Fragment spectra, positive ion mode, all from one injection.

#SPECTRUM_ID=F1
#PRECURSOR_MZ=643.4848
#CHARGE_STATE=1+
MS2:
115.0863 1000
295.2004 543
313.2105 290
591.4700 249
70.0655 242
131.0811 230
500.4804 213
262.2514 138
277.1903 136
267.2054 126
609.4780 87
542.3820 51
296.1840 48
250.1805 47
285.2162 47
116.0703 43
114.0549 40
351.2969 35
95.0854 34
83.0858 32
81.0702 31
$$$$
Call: Ion formula probably C35H67N2O8+. Another ion of the same compound would help confirm this. Confidence 0.64. It comes off at 24.9 min.
Assigned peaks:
  70.0655 = C4H8N+
  115.0863 = C5H11N2O+
  116.0703 = C5H10NO2+
  131.0811 = C5H11N2O2+
  250.1805 = C15H24NO2+
  262.2514 = C18H32N+
  267.2054 = C15H27N2O2+
  277.1903 = C16H25N2O2+
  285.2162 = C15H29N2O3+
  295.2004 = C16H27N2O3+
  296.1840 = C16H26NO4+
  313.2105 = C16H29N2O4+
  500.4804 = C34H62NO+

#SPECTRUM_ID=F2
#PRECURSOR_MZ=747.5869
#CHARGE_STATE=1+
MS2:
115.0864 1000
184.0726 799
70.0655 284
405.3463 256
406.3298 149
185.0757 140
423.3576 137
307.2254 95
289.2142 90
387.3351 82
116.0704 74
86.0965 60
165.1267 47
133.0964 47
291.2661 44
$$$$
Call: Low-mass fragments fit 116.0704 C5H10NO2+, 115.0864 C5H11N2O+, 86.0965 C5H12N+, 70.0655 C4H8N+. Possible markers: 70.0655 (proline immonium). It comes off at 25.1 min.

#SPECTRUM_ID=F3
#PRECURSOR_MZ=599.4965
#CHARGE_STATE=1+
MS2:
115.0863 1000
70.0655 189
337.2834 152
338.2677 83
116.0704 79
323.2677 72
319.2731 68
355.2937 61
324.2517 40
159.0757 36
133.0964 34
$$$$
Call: Ion C34H67N2O6+, likely [M+H]+ of C34H66N2O6; structure open. Class: Carboxylic acids and derivatives. Confidence 0.87. It comes off at 25.0 min.
Assigned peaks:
  70.0655 = C4H8N+
  115.0863 = C5H11N2O+
  116.0704 = C5H10NO2+
  319.2731 = C20H35N2O+
  323.2677 = C19H35N2O2+
  337.2834 = C20H37N2O2+
  338.2677 = C20H36NO3+
  355.2937 = C20H39N2O3+

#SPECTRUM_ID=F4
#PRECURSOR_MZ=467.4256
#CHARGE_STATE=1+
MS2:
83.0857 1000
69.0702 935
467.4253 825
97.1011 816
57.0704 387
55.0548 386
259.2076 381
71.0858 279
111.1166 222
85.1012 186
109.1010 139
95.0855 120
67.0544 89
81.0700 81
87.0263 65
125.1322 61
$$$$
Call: Low-mass fragments fit 125.1322 C9H17+, 111.1166 C8H15+, 109.1010 C8H13+, 97.1011 C7H13+, 95.0855 C7H11+, 85.1012 C6H13+, 83.0857 C6H11+, 81.0700 C6H9+, 71.0858 C5H11+, 69.0702 C5H9+, 67.0544 C5H7+, 57.0704 C4H9+, 55.0548 C4H7+. Tentative formulas, best first: C30H59OS+ (98% of fragment height). It comes off at 25.0 min.

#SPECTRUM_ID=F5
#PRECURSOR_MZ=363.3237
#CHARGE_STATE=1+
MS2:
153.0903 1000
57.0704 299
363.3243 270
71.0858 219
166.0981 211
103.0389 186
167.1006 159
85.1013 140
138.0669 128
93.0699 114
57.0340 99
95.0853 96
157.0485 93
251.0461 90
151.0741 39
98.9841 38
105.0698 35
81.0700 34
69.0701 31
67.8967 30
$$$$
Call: Ion formula probably C24H43O2+. Confidence 0.53. It comes off at 25.1 min.
Assigned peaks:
  57.0340 = C3H5O+
  57.0704 = C4H9+
  71.0858 = C5H11+
  85.1013 = C6H13+
  93.0699 = C7H9+
  95.0853 = C7H11+
  138.0669 = C8H10O2+•
  153.0903 = C9H13O2+
  166.0981 = C10H14O2+•
  363.3243 = precursor
Candidates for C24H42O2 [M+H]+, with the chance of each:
  0.18 1,3-dimethoxy-2-methyl-5-pentadecylbenzene, CCCCCCCCCCCCCCCc1cc(OC)c(C)c(OC)c1
  0.05 4,5,6-trimethyl-3-pentadecylcatechol, CCCCCCCCCCCCCCCc1c(C)c(C)c(C)c(O)c1O
  0.77 something else

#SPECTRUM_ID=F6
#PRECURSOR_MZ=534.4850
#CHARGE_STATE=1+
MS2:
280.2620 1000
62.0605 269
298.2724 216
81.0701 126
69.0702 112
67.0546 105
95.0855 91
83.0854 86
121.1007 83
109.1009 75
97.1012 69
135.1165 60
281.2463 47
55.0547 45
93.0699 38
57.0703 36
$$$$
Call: Ion C34H64NO3+, likely [M+H]+ of C34H63NO3; structure open. Confidence 0.86. It comes off at 25.0 min.
Assigned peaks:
  55.0547 = C4H7+
  62.0605 = C2H8NO+
  67.0546 = C5H7+
  69.0702 = C5H9+
  81.0701 = C6H9+
  83.0854 = C6H11+
  95.0855 = C7H11+
  97.1012 = C7H13+
  109.1009 = C8H13+
  121.1007 = C9H13+
  135.1165 = C10H15+
  280.2620 = C18H34NO+
  281.2463 = C18H33O2+
  298.2724 = C18H36NO2+

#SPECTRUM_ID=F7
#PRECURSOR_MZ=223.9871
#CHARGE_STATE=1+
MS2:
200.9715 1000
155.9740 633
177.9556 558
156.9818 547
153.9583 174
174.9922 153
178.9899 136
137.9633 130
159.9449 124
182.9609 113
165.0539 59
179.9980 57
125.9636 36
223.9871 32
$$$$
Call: Likely inorganic or metal-containing ion. Confidence 0.80. It comes off at 25.0 min.

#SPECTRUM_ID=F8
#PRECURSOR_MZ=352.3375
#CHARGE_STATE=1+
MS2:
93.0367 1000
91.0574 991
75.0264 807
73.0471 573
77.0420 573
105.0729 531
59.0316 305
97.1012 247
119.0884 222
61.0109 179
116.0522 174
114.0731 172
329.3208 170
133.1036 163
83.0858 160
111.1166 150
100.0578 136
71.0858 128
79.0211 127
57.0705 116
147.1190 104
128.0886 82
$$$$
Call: Low-mass fragments fit 111.1166 C8H15+, 97.1012 C7H13+, 83.0858 C6H11+, 71.0858 C5H11+, 57.0705 C4H9+. It comes off at 25.1 min.

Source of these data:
Species: Olleya marilimosa
Acquired on: Q Exactive Plus
Preparation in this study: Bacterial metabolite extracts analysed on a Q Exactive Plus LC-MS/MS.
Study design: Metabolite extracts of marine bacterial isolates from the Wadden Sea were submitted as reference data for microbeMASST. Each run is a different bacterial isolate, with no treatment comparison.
Material: bacterial metabolite extract
Setting: Wadden Sea isolate
Study: microbeMASST submission MPI Bremen
